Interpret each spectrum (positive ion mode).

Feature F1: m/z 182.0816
strong (>30%): 108.0445 [C6H6NO+ loss of C3H6O2] 182.0816 [C9H12NO3+ precursor]
medium (5-30%): 109.0479 113.9639 140.0709 [C7H10NO2+ loss of C2H2O]
weak (<5%): 131.9745 141.9589 150.0551 [C8H8NO2+ loss of CH4O]
Result: C9H12NO3+; most likely C9H11NO3 as [M+H]+. No structure assigned. RT 74 s.
Structure candidates for C9H11NO3 [M+H]+, most likely first: N-(4-hydroxy-3-methoxyphenyl)acetamide, COc1cc(NC(C)=O)ccc1O: 0.49; not listed: 0.51

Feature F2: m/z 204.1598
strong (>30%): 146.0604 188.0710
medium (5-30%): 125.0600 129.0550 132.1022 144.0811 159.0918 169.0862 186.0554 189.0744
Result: Best ion formula, uncertain: C10H22NO3+. The call may need more than this one scan. Much of the strong signal is not assigned to this ion. RT 74 s.

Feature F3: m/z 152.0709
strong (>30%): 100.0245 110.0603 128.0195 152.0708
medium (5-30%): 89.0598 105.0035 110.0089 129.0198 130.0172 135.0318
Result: Ion formula C8H10NO2+; adduct and structure open. Much of the strong signal is not assigned to this ion. RT 93 s.

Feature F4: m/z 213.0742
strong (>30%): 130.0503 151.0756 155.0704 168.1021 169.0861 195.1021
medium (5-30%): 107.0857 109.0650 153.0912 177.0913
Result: Best ion formula, uncertain: C8H14NaO5+. The call may need more than this one scan. Much of the strong signal is not assigned to this ion. RT 88 s.

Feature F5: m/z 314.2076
strong (>30%): 110.0715 [C5H8N3+] 149.0599 [C9H9O2+ loss of C6H19N3O2] 314.2077 [C15H28N3O4+ precursor]
medium (5-30%): 72.0811 [C4H10N+] 81.0337 [C5H5O+] 86.0966 [C5H12N+] 116.0708 [C5H10NO2+ loss of C10H18N2O2] 156.0770 [C6H10N3O2+ loss of C9H18O2] 171.1495 [C9H19N2O+ loss of C6H9NO3] 268.2020 [C14H26N3O2+ loss of CH2O2]
Result: C15H28N3O4+; most likely C15H27N3O4 as [M+H]+. No structure assigned. RT 70 s.

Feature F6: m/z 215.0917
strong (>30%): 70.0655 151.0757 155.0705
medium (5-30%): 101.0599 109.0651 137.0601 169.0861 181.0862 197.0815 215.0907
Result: Losses from the precursor: H2O to 197.0815, CH2O2 to 169.0861, C2H4O2 to 155.0705, CH2O2 + H2O to 151.0757. Fragments with one fitting formula: 155.0705 C8H11O3+, 151.0757 C9H11O2+, 137.0601 C8H9O2+, 109.0651 C7H9O+, 101.0599 C5H9O2+, 70.0655 C4H8N+. Formula: undetermined. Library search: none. RT 85 s.

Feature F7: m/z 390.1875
strong (>30%): 84.0445 [C4H6NO+] 86.0966 [C5H12N+] 132.1022 [C6H14NO2+] 149.0236 [C8H5O3+] 241.0821 [C10H13N2O5+ loss of C6H15NO3]
medium (5-30%): 102.0551 [C4H8NO2+] 167.0818 [C8H11N2O2+] 195.0769 [C9H11N2O3+ loss of C7H17NO5] 213.0873 [C9H13N2O4+ loss of C7H15NO4] 231.0979 [C9H15N2O5+ loss of C7H13NO3]
Result: Tentatively Glu-Glu-Leu, CC(C)CC(NC(=O)C(CCC(=O)O)NC(=O)C(N)CCC(=O)O)C(=O)O or a related isomer (C16H27N3O8, [M+H]+). Likely class: Polypeptides. RT 73 s.
Structure candidates for C16H27N3O8 [M+H]+, most likely first: Glu-Glu-Leu, CC(C)CC(NC(=O)C(CCC(=O)O)NC(=O)C(N)CCC(=O)O)C(=O)O: 0.34; Glu-Glu-Ile, CCC(C)C(NC(=O)C(CCC(=O)O)NC(=O)C(N)CCC(=O)O)C(=O)O: 0.10; not listed: 0.56

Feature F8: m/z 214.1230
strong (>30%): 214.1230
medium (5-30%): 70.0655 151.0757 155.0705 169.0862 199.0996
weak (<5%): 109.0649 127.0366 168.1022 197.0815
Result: Fragments with one fitting formula: 109.0649 C7H9O+, 70.0655 C4H8N+. Formula: undetermined. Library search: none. RT 82 s.

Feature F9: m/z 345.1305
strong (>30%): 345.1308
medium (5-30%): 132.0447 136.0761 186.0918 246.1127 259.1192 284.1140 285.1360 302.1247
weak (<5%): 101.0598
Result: Losses from the precursor: HNCO to 302.1247. Fragments with one fitting formula: 136.0761 C8H10NO+, 101.0598 C5H9O2+. Formula: undetermined. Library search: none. RT 70 s.

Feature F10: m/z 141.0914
strong (>30%): 72.9375 81.0701 [C6H9+ loss of C2H4O2] 85.0286 [C4H5O2+ loss of C4H8] 95.0856 [C7H11+ loss of CH2O2] 97.0649 [C6H9O+ loss of C2H4O] 113.9639 123.0807 [C8H11O+ loss of H2O]
medium (5-30%): 125.0600 [C7H9O2+ loss of CH4] 131.9746 141.0914 [C8H13O2+ precursor]
Result: Ion formula C8H13O2+; adduct and structure open. RT 92 s.

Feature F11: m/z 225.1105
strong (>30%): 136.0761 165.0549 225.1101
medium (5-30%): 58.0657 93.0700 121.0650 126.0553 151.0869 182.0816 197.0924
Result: C10H18NaO4+; most likely C10H18O4 as [M+Na]+. No structure assigned. RT 80 s.

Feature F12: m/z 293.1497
strong (>30%): 70.0655 [C4H8N+] 96.0445 [C5H6NO+ loss of C10H15NO3] 114.0552 [C5H8NO2+ loss of C10H13NO2] 293.1497 [C15H21N2O4+ precursor]
medium (5-30%): 86.0966 [C5H12N+] 101.0711 [C4H9N2O+ loss of C11H12O3] 116.0708 [C5H10NO2+ loss of C10H11NO2] 120.0811 [C8H10N+ loss of C7H11NO4] 166.0865 [C9H12NO2+ loss of C6H9NO2] 176.0709 [C10H10NO2+ loss of C5H11NO2]
Result: Best ion formula, uncertain: C15H21N2O4+. RT 89 s.

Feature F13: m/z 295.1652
strong (>30%): 86.0966 [C5H12N+]
medium (5-30%): 120.0811 [C8H10N+ loss of C7H13NO4] 136.0762 [C8H10NO+ loss of C7H13NO3] 177.1026 [C10H13N2O+ loss of C5H10O3] 182.0817 [C9H12NO3+ loss of C6H11NO] 295.1650 [C15H23N2O4+ precursor]
weak (<5%): 69.0703 [C5H9+] 81.0337 [C5H5O+] 87.1000 165.0550
Result: [M+H]+ of C15H22N2O4; probably H-Leu-Tyr-OH, CC(C)CC(N)C(=O)NC(Cc1ccc(O)cc1)C(=O)O or a near isomer. Likely class: Carboxylic acids and derivatives. RT 71 s.
Structure candidates for C15H22N2O4 [M+H]+, most likely first: Ile-Tyr, CCC(C)C(N)C(=O)NC(Cc1ccc(O)cc1)C(=O)O: 0.27; H-Leu-Tyr-OH, CC(C)CC(N)C(=O)NC(Cc1ccc(O)cc1)C(=O)O: 0.11; not listed: 0.62

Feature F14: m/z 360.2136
strong (>30%): 86.0966 [C5H12N+] 199.1809 [C11H23N2O+ loss of C5H7NO5]
medium (5-30%): 72.0811 [C4H10N+] 84.0810 [C5H10N+] 129.1025 [C6H13N2O+] 132.1023 [C6H14NO2+] 163.0755 [C10H11O2+ loss of C6H19N3O4] 227.1756 [C12H23N2O2+ loss of C4H7NO4] 247.1288 [C10H19N2O5+ loss of C6H11NO]
weak (<5%): 130.0865 [C6H12NO2+]
Result: C16H30N3O6+; most likely C16H29N3O6 as [M+H]+. No structure assigned. RT 87 s.
Structure candidates for C16H29N3O6 [M+H]+, most likely first: Ile-Ile-Asp, CCC(C)C(N)C(=O)NC(C(=O)NC(CC(=O)O)C(=O)O)C(C)CC: 0.11; Ile-Leu-Asp, CCC(C)C(N)C(=O)NC(CC(C)C)C(=O)NC(CC(=O)O)C(=O)O: 0.09; Leu-Ile-Asp, CCC(C)C(NC(=O)C(N)CC(C)C)C(=O)NC(CC(=O)O)C(=O)O: 0.08; Leu-Leu-Asp, CC(C)CC(N)C(=O)NC(CC(C)C)C(=O)NC(CC(=O)O)C(=O)O: 0.06; not listed: 0.66

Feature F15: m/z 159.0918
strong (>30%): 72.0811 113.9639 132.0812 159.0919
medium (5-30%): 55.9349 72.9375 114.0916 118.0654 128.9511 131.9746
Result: Best ion formula, uncertain: C10H11N2+. Much of the strong signal is not assigned to this ion. RT 68 s.

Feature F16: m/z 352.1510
strong (>30%): 120.0811 [C8H10N+] 235.1079 [C12H15N2O3+ loss of C4H7NO3]
medium (5-30%): 121.0843 130.0654 [C9H8N+] 175.0869 [C10H11N2O+ loss of C6H11NO5] 217.0971 [C12H13N2O2+ loss of C4H9NO4] 236.1118 237.1233 [C12H17N2O3+ loss of C4H5NO3] 263.0793 [C13H13NO5+•] 263.1026 [C13H15N2O4+ loss of C3H7NO2]
Result: Tentatively Asp-Phe-Ala, CC(NC(=O)C(Cc1ccccc1)NC(=O)C(N)CC(=O)O)C(=O)O or a related isomer (C16H21N3O6, [M+H]+). Likely class: Polypeptides. RT 81 s.
Structure candidates for C16H21N3O6 [M+H]+, most likely first: Asp-Phe-Ala, CC(NC(=O)C(Cc1ccccc1)NC(=O)C(N)CC(=O)O)C(=O)O: 0.65; not listed: 0.35

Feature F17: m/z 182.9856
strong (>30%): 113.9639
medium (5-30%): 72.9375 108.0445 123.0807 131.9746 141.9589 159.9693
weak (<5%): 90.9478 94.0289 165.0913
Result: Reads as inorganic or metal-containing ion. RT 86 s.

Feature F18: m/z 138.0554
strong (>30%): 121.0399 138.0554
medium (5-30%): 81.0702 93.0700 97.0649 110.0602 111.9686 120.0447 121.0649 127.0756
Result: Best ion formula, uncertain: C7H8NO2+. RT 82 s.

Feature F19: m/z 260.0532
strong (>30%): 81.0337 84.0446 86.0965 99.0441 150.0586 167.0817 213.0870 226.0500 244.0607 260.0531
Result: Ion formula C11H11NNaO5+; adduct and structure open. Another ion of the same compound would help confirm this. RT 68 s.

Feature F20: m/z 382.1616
strong (>30%): 120.0811 [C8H10N+] 173.1288 [C8H17N2O2+] 235.1080 [C12H15N2O3+ loss of C5H9NO4]
medium (5-30%): 60.0449 [C2H6NO+] 105.0661 [C3H9N2O2+] 130.0656 [C9H8N+] 175.0871 [C10H11N2O+] 201.1235 [C9H17N2O3+ loss of C8H7NO4] 236.1116 263.1032 [C13H15N2O4+ loss of C4H9NO3]
Result: Tentatively Asp-Phe-Thr, CC(O)C(NC(=O)C(Cc1ccccc1)NC(=O)C(N)CC(=O)O)C(=O)O or a related isomer (C17H23N3O7, [M+H]+). Likely class: Polypeptides. RT 71 s.
Structure candidates for C17H23N3O7 [M+H]+, most likely first: Asp-Phe-Thr, CC(O)C(NC(=O)C(Cc1ccccc1)NC(=O)C(N)CC(=O)O)C(=O)O: 0.59; Phe-Asp-Thr, CC(O)C(NC(=O)C(CC(=O)O)NC(=O)C(N)Cc1ccccc1)C(=O)O: 0.04; not listed: 0.37

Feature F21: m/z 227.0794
strong (>30%): 86.0966 116.0709 [C5H10NO2+ loss of C6H2NNa]
medium (5-30%): 70.0655 [C4H8N+ loss of C7H4NNaO2] 96.0057 [C2H3NNaO2+ loss of C9H9N] 136.0761 [C8H10NO+ loss of C3H2NNaO] 182.0815 210.0528 [C11H9NNaO2+ loss of NH3] 227.0794 [C11H12N2NaO2+ precursor]
weak (<5%): 181.1338 182.0582 [C10H9NNaO+ loss of CH3NO]
Result: [M+Na]+ of C11H12N2O2; best candidate, uncertain: Tryptophan, NC(Cc1c[nH]c2ccccc12)C(=O)O. RT 68 s.
Structure candidates for C11H12N2O2 [M+Na]+, most likely first: Tryptophan, NC(Cc1c[nH]c2ccccc12)C(=O)O: 0.56; not listed: 0.44

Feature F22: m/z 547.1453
strong (>30%): 81.0337 [C5H5O+]
medium (5-30%): 69.0339 [C4H5O+] 82.0370 127.0505 [C5H7N2O2+] 207.0769 [C10H11N2O3+] 225.0873 [C10H13N2O4+]
weak (<5%): 99.0442 [C5H7O2+] 161.0600 226.0910
Result: Best ion formula, uncertain: C20H28N4O12P+. Another ion of the same compound would help confirm this. RT 93 s.

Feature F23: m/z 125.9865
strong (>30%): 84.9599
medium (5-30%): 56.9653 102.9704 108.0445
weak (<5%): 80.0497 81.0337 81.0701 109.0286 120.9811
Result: Reads as calcium adduct ion (CaC3H4NO2+). RT 82 s.

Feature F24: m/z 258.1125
strong (>30%): 258.1127 [C15H16NO3+ precursor]
medium (5-30%): 86.0965 112.1122 140.0711 [C7H10NO2+ loss of C8H6O] 195.1021 196.0975 243.0892 [C14H13NO3+•]
weak (<5%): 72.0811 [C4H10N+ loss of C11H6O3] 125.0599 [C7H9O2+ loss of C8H7NO] 223.0965
Result: Best ion formula, uncertain: C15H16NO3+. RT 78 s.

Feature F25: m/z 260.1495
strong (>30%): 86.0966 [C5H12N+ loss of C7H10O5] 95.0493 [C6H7O+ loss of C6H15NO4] 153.0913 [C9H13O2+ loss of C3H9NO3]
medium (5-30%): 109.0649 [C7H9O+ loss of C5H13NO4] 149.0963 [C10H13O+ loss of C2H9NO4] 194.0131 197.1292 207.1384 232.0719 243.0764
Result: Best ion formula, uncertain: C12H22NO5+. RT 90 s.
Structure candidates, most likely first: Dendrodolide C, CC1CC(O)CC(=O)CC=CC(O)CC(=O)O1 as [M+NH4]+: 0.10; COC(=O)CC1CCC2NCC(O)COCC2O1 as [M+H]+: 0.06; not listed: 0.84

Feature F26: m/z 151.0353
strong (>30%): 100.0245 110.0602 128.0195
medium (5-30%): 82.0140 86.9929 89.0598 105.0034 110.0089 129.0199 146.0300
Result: Reads as magnesium adduct ion (MgC5H7N2O2+). A better scan would help confirm this. RT 80 s.

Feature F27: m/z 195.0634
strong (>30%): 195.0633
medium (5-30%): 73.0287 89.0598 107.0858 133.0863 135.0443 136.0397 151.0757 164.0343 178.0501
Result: Ion formula C8H12NaO4+; adduct and structure open. Another ion of the same compound would help confirm this. RT 90 s.

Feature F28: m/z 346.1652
strong (>30%): 167.0818 346.1651 [C19H24NO5+ precursor]
medium (5-30%): 72.0810 [C4H10N+] 101.0600 [C5H9O2+] 136.0760 [C8H10NO+] 185.0834 [C12H11NO+•] 186.0913 [C12H12NO+ loss of C7H12O4] 246.1128 [C14H16NO3+ loss of C5H8O2] 273.1239 285.1357 [C17H19NO3+•]
Result: Ion formula C19H24NO5+; adduct and structure open. A better scan would help confirm this. RT 72 s.

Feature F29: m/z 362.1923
strong (>30%): 74.0603 [C3H8NO+] 86.0966 [C5H12N+] 140.0710 [C7H10NO2+] 203.1032 [C8H15N2O4+ loss of C7H13NO3] 231.0978 [C9H15N2O5+ loss of C6H13NO2]
medium (5-30%): 102.0551 [C4H8NO2+] 132.1023 [C6H14NO2+] 168.0658 [C8H10NO3+ loss of C7H18N2O4] 185.0925 [C8H13N2O3+ loss of C7H15NO4] 197.1288 [C10H17N2O2+ loss of C5H11NO5]
Result: Tentatively Thr-Glu-Ile, CCC(C)C(NC(=O)C(CCC(=O)O)NC(=O)C(N)C(C)O)C(=O)O or a related isomer (C15H27N3O7, [M+H]+). Likely class: Polypeptides. RT 69 s.
Structure candidates for C15H27N3O7 [M+H]+, most likely first: Thr-Glu-Leu, CC(C)CC(NC(=O)C(CCC(=O)O)NC(=O)C(N)C(C)O)C(=O)O: 0.25; Thr-Glu-Ile, CCC(C)C(NC(=O)C(CCC(=O)O)NC(=O)C(N)C(C)O)C(=O)O: 0.09; not listed: 0.66

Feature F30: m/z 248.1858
strong (>30%): 85.0650 [C5H9O+ loss of C7H17NO3] 167.1069 [C10H15O2+ loss of C2H11NO2] 231.1130
medium (5-30%): 81.0338 [C5H5O+ loss of C7H21NO3] 107.0858 [C8H11+ loss of C4H15NO4] 121.0764 121.1015 [C9H13+ loss of C3H13NO4] 149.0962 [C10H13O+ loss of C2H13NO3] 185.1176 [C10H17O3+ loss of C2H9NO] 195.1022
Result: C12H26NO4+; most likely C12H22O4 as [M+NH4]+. No structure assigned. A better scan would help confirm this. RT 92 s.

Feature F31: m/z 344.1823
strong (>30%): 70.0655 [C4H8N+] 86.0966 [C5H12N+] 185.0925 [C8H13N2O3+ loss of C7H13NO3] 229.1549 [C11H21N2O3+ loss of C4H5NO3]
medium (5-30%): 125.0713 [C6H9N2O+] 200.1400 [C9H18N3O2+ loss of C6H8O4] 213.0875 [C9H13N2O4+ loss of C6H13NO2] 267.1340 [C13H19N2O4+ loss of C2H7NO2] 309.1448 [C15H21N2O5+ loss of H2O + NH3] 344.1831 [C15H26N3O6+ precursor]
Result: Tentatively Asp-Pro-Ile, CCC(C)C(NC(=O)C1CCCN1C(=O)C(N)CC(=O)O)C(=O)O or a related isomer (C15H25N3O6, [M+H]+). RT 81 s.
Structure candidates for C15H25N3O6 [M+H]+, most likely first: Asp-Pro-Ile, CCC(C)C(NC(=O)C1CCCN1C(=O)C(N)CC(=O)O)C(=O)O: 0.24; Asp-Pro-Leu, CC(C)CC(NC(=O)C1CCCN1C(=O)C(N)CC(=O)O)C(=O)O: 0.16; not listed: 0.60

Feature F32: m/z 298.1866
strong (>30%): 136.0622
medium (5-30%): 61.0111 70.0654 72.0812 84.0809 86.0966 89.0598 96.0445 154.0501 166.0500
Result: Best ion formula, uncertain: C12H28NO7+. A better scan would help confirm this. Much of the strong signal is not assigned to this ion. RT 69 s.

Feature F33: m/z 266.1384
strong (>30%): 96.0445 [C5H6NO+ loss of C9H14O3] 166.0865 [C9H12NO2+ loss of C5H8O2] 266.1384 [C14H20NO4+ precursor]
medium (5-30%): 88.0394 [C3H6NO2+ loss of C11H14O2] 90.0551 [C3H8NO2+ loss of C11H12O2] 95.0605 101.0599 [C5H9O2+ loss of C9H11NO2] 194.0128 212.0234 256.0129
Result: Best ion formula, uncertain: C14H20NO4+. A better scan would help confirm this. RT 90 s.

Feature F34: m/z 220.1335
strong (>30%): 120.0810 [C8H10N+ loss of C5H8O2] 220.1334 [C13H18NO2+ precursor]
medium (5-30%): 55.0548 [C4H7+ loss of C9H11NO2] 58.0656 [C3H8N+ loss of C10H10O2] 90.9768 101.0598 [C5H9O2+ loss of C8H9N] 119.0495 [C8H7O+ loss of C5H11NO] 178.1230 [C11H16NO+ loss of C2H2O] 201.0666 202.0698
Result: Best ion formula, uncertain: C13H18NO2+. RT 72 s.

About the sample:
Sample origin: Homo sapiens
Acquired on: Q Exactive
Study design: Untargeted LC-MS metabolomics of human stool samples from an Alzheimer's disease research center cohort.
Run details: material: stool
Study: U19 Stanford ADRC Samples
Tags: metabolomics, stool samples
